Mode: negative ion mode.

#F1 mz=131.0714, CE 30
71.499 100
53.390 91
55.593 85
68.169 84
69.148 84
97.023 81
Composition C6H11O3-; not identified further. This scan alone may not settle the call. Some main peaks are unassigned, so the spectrum may be mixed. tR 6.0 min.

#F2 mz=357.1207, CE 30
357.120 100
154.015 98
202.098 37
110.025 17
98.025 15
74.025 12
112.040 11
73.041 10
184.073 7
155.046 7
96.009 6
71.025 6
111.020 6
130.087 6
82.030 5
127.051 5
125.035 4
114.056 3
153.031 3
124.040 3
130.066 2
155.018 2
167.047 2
Tentative composition C17H17N4O5-. tR 5.7 min.
Annotated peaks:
357.120 C17H17N4O5- (precursor)
202.098 C11H12N3O-
184.073 C7H10N3O3-
155.046 C6H7N2O3-
154.015 C6H4NO4-
127.051 C5H7N2O2-
125.035 C5H5N2O2-
112.040 C5H6NO2-
111.020 C4H3N2O2-
110.025 C5H4NO2-
98.025 C4H4NO2-
96.009 C4H2NO2-
82.030 C4H4NO-
74.025 C2H4NO2-
73.041 C2H5N2O-
71.025 C2H3N2O-

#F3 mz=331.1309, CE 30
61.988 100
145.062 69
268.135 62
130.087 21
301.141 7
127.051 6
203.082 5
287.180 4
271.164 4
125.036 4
No formula scored well. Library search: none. tR 5.6 min.

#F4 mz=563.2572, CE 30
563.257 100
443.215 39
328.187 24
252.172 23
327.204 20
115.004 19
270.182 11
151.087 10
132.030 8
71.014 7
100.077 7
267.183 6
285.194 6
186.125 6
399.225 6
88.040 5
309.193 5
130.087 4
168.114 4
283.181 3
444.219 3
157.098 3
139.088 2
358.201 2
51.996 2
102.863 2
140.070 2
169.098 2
Formula candidates: C23H39N4O12- (score 0.39, explains 100%). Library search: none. tR 5.6 min.

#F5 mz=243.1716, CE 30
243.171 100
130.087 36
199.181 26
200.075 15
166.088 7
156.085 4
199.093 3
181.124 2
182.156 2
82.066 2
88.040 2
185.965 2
[M-H]- of C12H24N2O3; a weak lead is Leucylleucine, CC(C)CC(N)C(=O)NC(CC(C)C)C(=O)O or something close to it. tR 6.0 min.
Annotated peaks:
243.171 C12H23N2O3- (precursor)
199.181 C11H23N2O-
181.124 C11H17O2-
166.088 C9H12NO2-
130.087 C6H12NO2-
88.040 C3H6NO2-
82.066 C5H8N-
Candidates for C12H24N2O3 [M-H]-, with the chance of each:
7% H-Leu-Ile-OH, CCC(C)C(NC(=O)C(N)CC(C)C)C(=O)O
4% Leucylleucine, CC(C)CC(N)C(=O)NC(CC(C)C)C(=O)O
89% other

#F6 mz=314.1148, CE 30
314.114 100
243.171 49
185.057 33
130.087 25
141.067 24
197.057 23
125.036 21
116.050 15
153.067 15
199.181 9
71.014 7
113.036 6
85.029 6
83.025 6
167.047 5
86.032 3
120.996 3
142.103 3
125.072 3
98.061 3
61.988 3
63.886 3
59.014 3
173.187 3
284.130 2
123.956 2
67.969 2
Tentative composition C16H16N3O4-. tR 5.6 min.
Annotated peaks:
314.114 C16H16N3O4- (precursor)
197.057 C8H9N2O4-
185.057 C7H9N2O4-
167.047 C7H7N2O3-
153.067 C7H9N2O2-
141.067 C6H9N2O2-
125.072 C6H9N2O-
125.036 C5H5N2O2-
116.050 C8H6N-
113.036 C4H5N2O2-
98.061 C5H8NO-
85.029 C4H5O2-
83.025 C3H3N2O-
71.014 C3H3O2-
59.014 C2H3O2-
Candidates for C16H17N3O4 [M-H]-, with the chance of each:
31% PyroGlu-Trp, O=C1CCC(C(=O)NC(Cc2c[nH]c3ccccc23)C(=O)O)N1
9% Maremycin D2, C=C1NC(=O)C(C(C)C2(O)C(=O)N(C)c3ccccc32)NC1=O
60% other

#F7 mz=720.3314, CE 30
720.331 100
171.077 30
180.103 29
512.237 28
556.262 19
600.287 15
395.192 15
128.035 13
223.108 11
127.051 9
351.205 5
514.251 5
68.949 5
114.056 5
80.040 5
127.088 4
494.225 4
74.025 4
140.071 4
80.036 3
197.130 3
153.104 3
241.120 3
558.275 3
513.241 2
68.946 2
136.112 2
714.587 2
No formula scored well. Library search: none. tR 6.0 min.

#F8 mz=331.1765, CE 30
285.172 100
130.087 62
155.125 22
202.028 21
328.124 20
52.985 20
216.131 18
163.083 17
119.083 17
Tentative composition C16H27O7-. Some main peaks are unassigned, so the spectrum may be mixed. tR 6.0 min.

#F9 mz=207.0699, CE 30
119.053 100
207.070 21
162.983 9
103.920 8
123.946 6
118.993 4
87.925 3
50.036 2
Formula candidates: C8H15O4S- (score 0.61, explains 43%). The first would be C8H16O4S as [M-H]-. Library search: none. tR 5.6 min.

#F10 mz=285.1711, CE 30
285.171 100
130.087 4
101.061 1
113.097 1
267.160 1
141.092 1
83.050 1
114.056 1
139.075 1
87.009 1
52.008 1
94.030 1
Tentative composition C15H25O5-. tR 5.9 min.

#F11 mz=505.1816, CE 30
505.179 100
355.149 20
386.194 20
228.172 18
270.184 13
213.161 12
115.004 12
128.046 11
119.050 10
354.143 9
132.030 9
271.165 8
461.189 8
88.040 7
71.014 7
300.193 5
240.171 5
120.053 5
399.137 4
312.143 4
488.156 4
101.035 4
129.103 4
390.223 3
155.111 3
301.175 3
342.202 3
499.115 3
No formula scored well. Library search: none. tR 5.9 min.

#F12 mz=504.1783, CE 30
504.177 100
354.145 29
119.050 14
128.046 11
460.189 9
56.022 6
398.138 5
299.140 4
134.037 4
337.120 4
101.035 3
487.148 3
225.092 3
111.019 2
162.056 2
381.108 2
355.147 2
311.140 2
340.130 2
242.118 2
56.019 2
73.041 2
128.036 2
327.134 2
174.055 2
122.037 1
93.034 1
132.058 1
Neutral losses: CO2 to 460.189. Formula candidates: C27H26N3O7- (score 0.85, explains 80%). The first would be C27H27N3O7 as [M-H]-. If C27H26N3O7-: main product ions: 460.189 C26H26N3O5-, 354.145 C19H20N3O4-, 340.130 C18H18N3O4-, 337.120 C19H17N2O4-, 327.134 C18H19N2O4-, 311.140 C18H19N2O3-, 299.140 C17H19N2O3-, 242.118 C15H16NO2-, 225.092 C15H13O2-, 174.055 C10H8NO2-, 162.056 C9H8NO2-, 128.046 C4H6N3O2-, 128.036 C5H6NO3-, 119.050 C8H7O-, 111.019 C4H3N2O2-, 101.035 C3H5N2O2-, 93.034 C6H5O-, 73.041 C2H5N2O-. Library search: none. tR 5.9 min.

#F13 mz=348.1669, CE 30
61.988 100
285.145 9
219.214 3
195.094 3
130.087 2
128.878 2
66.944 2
Tentative composition C15H26NO8-. tR 5.9 min.

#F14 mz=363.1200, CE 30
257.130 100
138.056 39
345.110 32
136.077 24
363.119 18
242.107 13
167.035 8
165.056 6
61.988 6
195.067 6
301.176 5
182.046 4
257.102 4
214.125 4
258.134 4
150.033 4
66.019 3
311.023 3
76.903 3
Tentative composition C17H19N2O7-. tR 5.8 min.
Annotated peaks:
363.119 C17H19N2O7- (precursor)
257.130 C15H17N2O2-
242.107 C14H14N2O2-•
195.067 C10H11O4-
182.046 C8H8NO4-
167.035 C8H7O4-
165.056 C9H9O3-
138.056 C7H8NO2-
136.077 C8H10NO-

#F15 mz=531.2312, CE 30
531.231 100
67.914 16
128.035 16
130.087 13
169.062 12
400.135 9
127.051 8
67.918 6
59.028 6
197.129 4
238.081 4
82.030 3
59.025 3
No formula scored well. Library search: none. tR 5.7 min.

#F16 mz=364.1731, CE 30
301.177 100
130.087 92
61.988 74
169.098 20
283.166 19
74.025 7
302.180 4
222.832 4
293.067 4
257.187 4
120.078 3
Tentative composition C14H26N3O8-. tR 5.9 min.
Annotated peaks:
169.098 C8H13N2O2-
130.087 C6H12NO2-
74.025 C2H4NO2-

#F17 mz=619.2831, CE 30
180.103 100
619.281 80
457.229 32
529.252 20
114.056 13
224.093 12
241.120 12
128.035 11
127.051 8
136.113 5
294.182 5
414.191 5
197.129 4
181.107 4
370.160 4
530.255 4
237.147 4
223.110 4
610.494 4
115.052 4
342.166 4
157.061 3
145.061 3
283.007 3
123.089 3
Neutral losses: C6H10O5 to 457.229. No formula scored well. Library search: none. tR 5.6 min.

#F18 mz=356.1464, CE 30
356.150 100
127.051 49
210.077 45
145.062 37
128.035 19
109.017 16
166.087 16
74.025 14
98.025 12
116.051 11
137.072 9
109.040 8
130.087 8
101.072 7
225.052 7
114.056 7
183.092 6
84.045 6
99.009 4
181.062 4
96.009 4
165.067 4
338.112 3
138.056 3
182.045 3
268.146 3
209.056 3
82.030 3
Formula candidates: C15H22N3O7- (score 0.89, explains 100%). The first would be C15H23N3O7 as [M-H]-. If C15H22N3O7-: assigned ions: 225.052 C9H9N2O5-, 210.077 C10H12NO4-, 209.056 C9H9N2O4-, 183.092 C12H11N2-, 182.045 C8H8NO4-, 181.062 C8H9N2O3-, 166.087 C9H12NO2-, 165.067 C8H9N2O2-, 145.062 C5H9N2O3-, 138.056 C7H8NO2-, 137.072 C7H9N2O-, 130.087 C6H12NO2-, 128.035 C5H6NO3-, 127.051 C5H7N2O2-, 116.051 C8H6N-, 114.056 C5H8NO2-, 109.040 C5H5N2O-, 101.072 C4H9N2O-, 99.009 C4H3O3-, 98.025 C4H4NO2-, 96.009 C4H2NO2-, 84.045 C4H6NO-, 82.030 C4H4NO-, 74.025 C2H4NO2-. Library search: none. tR 5.8 min.

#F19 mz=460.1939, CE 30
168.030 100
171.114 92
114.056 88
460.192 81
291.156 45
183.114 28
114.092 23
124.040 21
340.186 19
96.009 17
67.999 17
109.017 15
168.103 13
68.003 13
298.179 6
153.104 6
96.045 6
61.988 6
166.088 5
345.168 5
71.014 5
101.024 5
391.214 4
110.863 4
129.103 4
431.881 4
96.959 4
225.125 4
Formula candidates: C19H30N3O10- (score 0.85, explains 89%). The first would be C19H31N3O10 as [M-H]-. If C19H30N3O10-: assigned ions: 291.156 C12H23N2O6-, 183.114 C9H15N2O2-, 171.114 C8H15N2O2-, 168.103 C9H14NO2-, 168.030 C7H6NO4-, 166.088 C9H12NO2-, 153.104 C8H13N2O-, 129.103 C6H13N2O-, 124.040 C6H6NO2-, 114.092 C6H12NO-, 114.056 C5H8NO2-, 101.024 C4H5O3-, 96.045 C5H6NO-, 96.009 C4H2NO2-, 71.014 C3H3O2-. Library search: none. tR 5.7 min.

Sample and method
MS platform: Thermo Scientific Q Exactive Plus
MassIVE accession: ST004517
